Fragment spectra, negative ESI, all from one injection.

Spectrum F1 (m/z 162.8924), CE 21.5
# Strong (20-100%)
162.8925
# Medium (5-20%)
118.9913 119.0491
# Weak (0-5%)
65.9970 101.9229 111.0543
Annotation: Reads as inorganic or metal-containing ion. A better scan would help confirm this. The spectrum may be mixed. Retention time: 1360 s.

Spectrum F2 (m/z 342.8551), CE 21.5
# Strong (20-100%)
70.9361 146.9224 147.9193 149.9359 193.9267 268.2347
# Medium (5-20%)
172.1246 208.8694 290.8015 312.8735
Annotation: Reads as inorganic or metal-containing ion. Retention time: 1360 s.

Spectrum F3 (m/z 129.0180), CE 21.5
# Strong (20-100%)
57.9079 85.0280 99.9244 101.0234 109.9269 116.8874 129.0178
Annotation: Reads as inorganic or metal-containing ion. A better scan would help confirm this. The spectrum may be mixed. Retention time: 1360 s.

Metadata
Species: Solanum lycopersicum
Mass spectrometer: Thermo Q Exactive Plus Orbitrap
Strain: Moneymaker
Treatment: control (no waterlogging)
Extract: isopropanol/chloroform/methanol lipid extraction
Material: roots
Method: C30 reversed phase, negative mode
Project: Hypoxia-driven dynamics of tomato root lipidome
